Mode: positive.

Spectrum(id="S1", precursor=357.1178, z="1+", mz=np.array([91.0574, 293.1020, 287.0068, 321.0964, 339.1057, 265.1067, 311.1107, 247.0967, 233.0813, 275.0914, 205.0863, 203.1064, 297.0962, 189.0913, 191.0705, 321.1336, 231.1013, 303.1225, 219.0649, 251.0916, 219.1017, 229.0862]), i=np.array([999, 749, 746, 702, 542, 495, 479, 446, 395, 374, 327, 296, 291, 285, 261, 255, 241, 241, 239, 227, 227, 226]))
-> Losses from the precursor: 2 H2O to 321.0964, C2H4O2 to 297.0962, CH2O2 + H2O to 293.1020. Likely formula C16H20O9 ([M+H]+, ion C16H21O9+). Confidence 0.96. Elutes at 9.2 min.
Candidates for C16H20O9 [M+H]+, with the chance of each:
- 10% Veranisatin B, COC(=O)C1(O)C2CC3(C(C)CCC3(O)C13COC3=O)C(O)C(=O)O2
- 90% not listed

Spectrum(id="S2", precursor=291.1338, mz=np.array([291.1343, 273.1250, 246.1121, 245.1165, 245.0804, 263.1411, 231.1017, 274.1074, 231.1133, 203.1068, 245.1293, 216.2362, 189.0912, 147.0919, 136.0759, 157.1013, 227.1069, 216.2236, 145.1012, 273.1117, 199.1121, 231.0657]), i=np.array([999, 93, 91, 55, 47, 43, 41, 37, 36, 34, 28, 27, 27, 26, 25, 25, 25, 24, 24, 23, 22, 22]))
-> Losses from the precursor: NH3 to 274.1074, CH3NO to 246.1121, CH2O2 to 245.1293, C2H4O2 to 231.1133. Ion formula C15H19N2O4+; adduct and structure open. Confidence 0.98. Elutes at 9.3 min.

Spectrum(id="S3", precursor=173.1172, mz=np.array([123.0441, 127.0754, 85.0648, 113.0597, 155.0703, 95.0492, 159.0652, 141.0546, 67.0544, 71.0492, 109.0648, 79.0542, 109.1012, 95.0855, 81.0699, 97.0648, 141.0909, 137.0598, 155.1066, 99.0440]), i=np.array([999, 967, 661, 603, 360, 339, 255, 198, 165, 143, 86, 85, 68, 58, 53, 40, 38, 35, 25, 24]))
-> Losses from the precursor: C2H6O to 127.0754. Likely formula C9H16O3 ([M+H]+, ion C9H17O3+). Confidence 0.93. Elutes at 9.3 min.

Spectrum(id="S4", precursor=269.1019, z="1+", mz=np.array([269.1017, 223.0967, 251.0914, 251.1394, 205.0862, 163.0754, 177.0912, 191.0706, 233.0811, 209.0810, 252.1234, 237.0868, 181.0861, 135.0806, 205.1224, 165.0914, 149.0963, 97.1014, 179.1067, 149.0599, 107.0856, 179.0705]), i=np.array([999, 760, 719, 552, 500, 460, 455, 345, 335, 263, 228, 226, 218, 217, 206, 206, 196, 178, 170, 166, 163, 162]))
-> Losses from the precursor: H2O to 251.0914, 2 H2O to 233.0811, CH2O2 to 223.0967, CH2O2 + H2O to 205.0862. Likely formula C13H16O6 ([M+H]+, ion C13H17O6+). Confidence 0.83. Elutes at 9.4 min.

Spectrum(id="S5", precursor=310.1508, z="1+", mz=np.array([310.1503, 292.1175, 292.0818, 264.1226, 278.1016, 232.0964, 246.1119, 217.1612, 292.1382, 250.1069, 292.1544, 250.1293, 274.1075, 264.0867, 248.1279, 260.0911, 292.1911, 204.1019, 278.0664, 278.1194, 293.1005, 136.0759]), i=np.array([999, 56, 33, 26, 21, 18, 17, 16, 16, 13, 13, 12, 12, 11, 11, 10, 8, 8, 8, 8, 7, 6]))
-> Likely metal adduct ion. Confidence 0.64. Elutes at 9.7 min.

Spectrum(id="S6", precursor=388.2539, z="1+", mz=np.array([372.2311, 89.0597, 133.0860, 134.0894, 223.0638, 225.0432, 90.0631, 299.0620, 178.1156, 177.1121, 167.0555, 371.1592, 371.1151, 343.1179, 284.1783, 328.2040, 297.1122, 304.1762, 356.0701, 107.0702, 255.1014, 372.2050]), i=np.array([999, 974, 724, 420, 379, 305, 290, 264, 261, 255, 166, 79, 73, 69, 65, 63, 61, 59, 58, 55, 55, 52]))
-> Ion formula C16H38NO9+; adduct and structure open. Some main peaks are unassigned, so the spectrum may be mixed. Elutes at 9.8 min.

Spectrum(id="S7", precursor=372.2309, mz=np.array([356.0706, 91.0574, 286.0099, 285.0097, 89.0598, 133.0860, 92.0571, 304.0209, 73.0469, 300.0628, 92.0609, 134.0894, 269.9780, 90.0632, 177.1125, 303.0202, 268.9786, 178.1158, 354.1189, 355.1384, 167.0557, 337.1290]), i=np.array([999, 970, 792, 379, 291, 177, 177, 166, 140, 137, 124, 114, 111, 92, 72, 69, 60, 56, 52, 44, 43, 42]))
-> Best ion formula, uncertain: C16H35O9+. What was isolated is the M+1 isotope of that ion. Elutes at 9.8 min.

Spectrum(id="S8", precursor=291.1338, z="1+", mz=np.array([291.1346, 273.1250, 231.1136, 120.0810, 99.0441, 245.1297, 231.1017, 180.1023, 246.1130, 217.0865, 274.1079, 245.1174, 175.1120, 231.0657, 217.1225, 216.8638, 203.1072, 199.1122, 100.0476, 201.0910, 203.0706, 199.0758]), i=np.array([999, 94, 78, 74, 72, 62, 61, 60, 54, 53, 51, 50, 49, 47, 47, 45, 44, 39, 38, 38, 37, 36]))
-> Losses from the precursor: NH3 to 274.1079, CH3NO to 246.1130, C2H4O2 to 231.1136. Peaks explained: 231.1136 C13H15N2O2+, 120.0810 C8H10N+, 99.0441 C5H7O2+. Ion formula C15H19N2O4+; adduct and structure open. Confidence 1.00. Elutes at 9.9 min.

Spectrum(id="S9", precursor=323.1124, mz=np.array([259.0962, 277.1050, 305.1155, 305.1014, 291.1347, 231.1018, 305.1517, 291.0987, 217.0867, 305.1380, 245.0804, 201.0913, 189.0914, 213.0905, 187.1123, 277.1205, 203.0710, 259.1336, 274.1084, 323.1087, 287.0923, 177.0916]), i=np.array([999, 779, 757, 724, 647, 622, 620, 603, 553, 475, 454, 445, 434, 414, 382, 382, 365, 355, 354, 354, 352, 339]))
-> Losses from the precursor: H2O to 305.1014, 2 H2O to 287.0923, CH2O2 + H2O to 259.0962. Likely formula C16H18O7 ([M+H]+, ion C16H19O7+). Confidence 0.84. Elutes at 9.9 min.

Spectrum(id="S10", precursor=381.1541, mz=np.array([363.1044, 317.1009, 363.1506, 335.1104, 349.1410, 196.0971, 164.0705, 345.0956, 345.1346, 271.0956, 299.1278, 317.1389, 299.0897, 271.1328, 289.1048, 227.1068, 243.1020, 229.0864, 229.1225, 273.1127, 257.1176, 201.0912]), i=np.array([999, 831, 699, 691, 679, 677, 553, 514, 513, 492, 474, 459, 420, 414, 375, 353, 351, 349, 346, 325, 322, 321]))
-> Losses from the precursor: CH2O2 + H2O to 317.1389, C6H12O6 to 201.0912. Fragment formulas: 299.1278 C18H19O4+, 271.0956 C16H15O4+. Likely formula C19H24O8 ([M+H]+, ion C19H25O8+). Confidence 0.95. Elutes at 9.9 min.

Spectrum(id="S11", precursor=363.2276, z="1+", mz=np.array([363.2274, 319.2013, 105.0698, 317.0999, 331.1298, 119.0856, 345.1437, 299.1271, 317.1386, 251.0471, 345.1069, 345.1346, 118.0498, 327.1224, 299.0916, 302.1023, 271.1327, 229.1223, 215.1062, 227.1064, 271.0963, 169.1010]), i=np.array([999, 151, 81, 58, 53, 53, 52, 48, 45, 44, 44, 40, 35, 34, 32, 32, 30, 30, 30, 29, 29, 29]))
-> Probably not a sample metabolite as such: calcium adduct ion, CaC14H35N4O4+. Confidence 0.65. Elutes at 10.1 min.

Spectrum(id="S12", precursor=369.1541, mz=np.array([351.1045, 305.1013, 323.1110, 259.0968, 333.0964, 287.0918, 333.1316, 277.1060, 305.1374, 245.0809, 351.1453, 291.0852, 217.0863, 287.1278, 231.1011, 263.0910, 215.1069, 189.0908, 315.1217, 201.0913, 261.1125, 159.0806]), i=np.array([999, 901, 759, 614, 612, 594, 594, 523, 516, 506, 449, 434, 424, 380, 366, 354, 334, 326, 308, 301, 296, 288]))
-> Losses from the precursor: 3 H2O to 315.1217, CH2O2 + H2O to 305.1374, C6H12O6 to 189.0908. Likely formula C18H24O8 ([M+H]+, ion C18H25O8+). Confidence 0.94. Elutes at 10.2 min.

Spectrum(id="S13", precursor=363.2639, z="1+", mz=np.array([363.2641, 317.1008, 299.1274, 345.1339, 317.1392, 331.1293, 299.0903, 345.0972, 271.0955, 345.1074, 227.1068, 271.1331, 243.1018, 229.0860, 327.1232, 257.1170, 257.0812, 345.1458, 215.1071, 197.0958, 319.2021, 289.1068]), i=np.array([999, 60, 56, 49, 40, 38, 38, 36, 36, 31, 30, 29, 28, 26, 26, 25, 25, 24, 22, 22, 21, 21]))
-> Probably not a sample metabolite as such: calcium adduct ion, CaC15H39N4O3+. Confidence 0.68. Elutes at 10.2 min.

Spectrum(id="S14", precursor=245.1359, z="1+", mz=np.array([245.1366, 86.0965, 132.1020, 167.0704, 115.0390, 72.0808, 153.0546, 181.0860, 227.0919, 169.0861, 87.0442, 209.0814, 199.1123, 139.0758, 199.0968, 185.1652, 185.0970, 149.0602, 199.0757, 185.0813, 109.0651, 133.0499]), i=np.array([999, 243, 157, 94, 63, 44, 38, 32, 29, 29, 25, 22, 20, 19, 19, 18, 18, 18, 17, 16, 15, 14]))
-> By mass alone: 169.0861 C9H13O3+, 86.0965 C5H12N+, 72.0808 C4H10N+. No confident formula. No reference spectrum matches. Elutes at 10.3 min.

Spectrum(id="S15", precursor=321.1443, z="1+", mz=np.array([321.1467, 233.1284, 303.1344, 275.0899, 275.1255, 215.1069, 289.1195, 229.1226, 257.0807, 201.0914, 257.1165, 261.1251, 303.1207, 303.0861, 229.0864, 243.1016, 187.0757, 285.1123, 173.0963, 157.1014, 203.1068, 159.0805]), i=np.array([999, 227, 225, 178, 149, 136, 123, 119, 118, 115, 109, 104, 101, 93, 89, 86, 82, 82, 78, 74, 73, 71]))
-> Losses from the precursor: H2O to 303.1344, CH4O to 289.1195. By mass alone: 157.1014 C12H13+. No confident formula. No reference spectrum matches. Elutes at 10.6 min.

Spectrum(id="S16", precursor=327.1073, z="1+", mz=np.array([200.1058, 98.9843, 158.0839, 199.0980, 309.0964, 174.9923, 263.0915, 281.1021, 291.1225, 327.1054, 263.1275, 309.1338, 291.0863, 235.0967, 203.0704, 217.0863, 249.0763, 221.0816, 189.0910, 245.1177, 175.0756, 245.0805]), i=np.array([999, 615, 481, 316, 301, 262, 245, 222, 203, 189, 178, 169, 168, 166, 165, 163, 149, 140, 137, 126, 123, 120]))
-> Losses from the precursor: H2O to 309.0964, 2 H2O to 291.0863, CH2O2 to 281.1021, CH2O2 + H2O to 263.0915. No confident formula. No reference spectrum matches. Elutes at 10.7 min.

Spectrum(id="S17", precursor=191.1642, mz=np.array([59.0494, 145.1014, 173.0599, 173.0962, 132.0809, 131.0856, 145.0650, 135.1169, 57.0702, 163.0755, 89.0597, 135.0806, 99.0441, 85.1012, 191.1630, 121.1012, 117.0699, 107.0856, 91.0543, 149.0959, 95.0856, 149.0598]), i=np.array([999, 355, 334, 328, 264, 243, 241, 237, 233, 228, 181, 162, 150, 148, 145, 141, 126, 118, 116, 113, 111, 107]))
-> Main product ions: 121.1012 C9H13+, 107.0856 C8H11+, 89.0597 C4H9O2+, 85.1012 C6H13+, 59.0494 C3H7O+, 57.0702 C4H9+. Likely formula C10H22O3 ([M+H]+, ion C10H23O3+). Elutes at 10.9 min.

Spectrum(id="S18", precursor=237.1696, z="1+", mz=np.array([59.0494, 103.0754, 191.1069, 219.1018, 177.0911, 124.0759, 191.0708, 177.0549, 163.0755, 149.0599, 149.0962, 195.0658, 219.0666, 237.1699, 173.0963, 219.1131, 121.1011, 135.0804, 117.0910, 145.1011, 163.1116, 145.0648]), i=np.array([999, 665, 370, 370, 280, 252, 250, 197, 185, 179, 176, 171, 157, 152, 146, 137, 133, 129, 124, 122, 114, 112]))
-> Likely formula C11H24O5 ([M+H]+, ion C11H25O5+). Elutes at 11.0 min.

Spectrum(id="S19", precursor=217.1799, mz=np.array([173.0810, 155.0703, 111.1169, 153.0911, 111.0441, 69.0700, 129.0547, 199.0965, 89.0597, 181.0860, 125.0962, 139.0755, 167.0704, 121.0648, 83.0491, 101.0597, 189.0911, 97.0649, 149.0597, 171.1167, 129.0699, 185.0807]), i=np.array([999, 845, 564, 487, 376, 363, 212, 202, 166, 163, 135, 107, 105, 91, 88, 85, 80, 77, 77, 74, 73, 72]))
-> Peaks explained: 111.1169 C8H15+, 101.0597 C5H9O2+, 83.0491 C5H7O+, 69.0700 C5H9+. Likely formula C12H24O3 ([M+H]+, ion C12H25O3+). Some main peaks are unassigned, so the spectrum may be mixed. Elutes at 11.1 min.

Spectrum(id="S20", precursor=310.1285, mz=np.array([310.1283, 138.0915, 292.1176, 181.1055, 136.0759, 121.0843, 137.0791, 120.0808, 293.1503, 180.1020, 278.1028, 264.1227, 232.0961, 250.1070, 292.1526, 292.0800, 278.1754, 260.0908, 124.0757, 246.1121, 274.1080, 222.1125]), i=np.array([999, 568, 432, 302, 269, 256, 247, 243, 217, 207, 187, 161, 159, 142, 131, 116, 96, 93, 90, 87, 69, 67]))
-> Losses from the precursor: H2O to 292.1176, CH4O to 278.1028, CH2O2 to 264.1227, C2H4O2 to 250.1070. Likely formula C15H19NO6 ([M+H]+, ion C15H20NO6+). Confidence 0.82. Elutes at 11.1 min.

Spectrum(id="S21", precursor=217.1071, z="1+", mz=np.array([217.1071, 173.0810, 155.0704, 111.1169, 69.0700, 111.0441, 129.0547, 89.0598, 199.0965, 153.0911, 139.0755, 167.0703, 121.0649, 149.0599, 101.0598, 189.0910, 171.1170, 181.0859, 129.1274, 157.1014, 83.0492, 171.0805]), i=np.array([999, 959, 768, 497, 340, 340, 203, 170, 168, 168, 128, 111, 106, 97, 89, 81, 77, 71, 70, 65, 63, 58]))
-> Losses from the precursor: H2O to 199.0965, CH2O2 + H2O to 153.0911. Ion formula C10H17O5+; adduct and structure open. This scan alone may not settle the call. Confidence 0.94. Elutes at 11.2 min.

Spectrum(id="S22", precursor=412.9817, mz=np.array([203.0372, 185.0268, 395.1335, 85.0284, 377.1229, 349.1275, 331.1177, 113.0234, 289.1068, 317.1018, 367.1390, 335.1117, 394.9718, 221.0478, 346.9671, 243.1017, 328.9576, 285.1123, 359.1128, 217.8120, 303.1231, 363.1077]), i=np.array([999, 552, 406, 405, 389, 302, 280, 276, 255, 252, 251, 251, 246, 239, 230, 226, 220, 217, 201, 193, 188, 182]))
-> Losses from the precursor: H2O to 394.9718. By mass alone: 113.0234 C5H5O3+, 85.0284 C4H5O2+. No confident formula. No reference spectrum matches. Elutes at 11.3 min.

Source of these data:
Listed for the study as a whole: Synechococcus, environmental samples
Instrument: Q Exactive HF
Preparation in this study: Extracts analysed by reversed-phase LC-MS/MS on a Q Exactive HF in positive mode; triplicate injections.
Method: positive mode LC-MS/MS, Q Exactive HF
Title: DOM Interlab-LCMS 2021 - Lab24
Tags: InterLab Study, DOM
Repository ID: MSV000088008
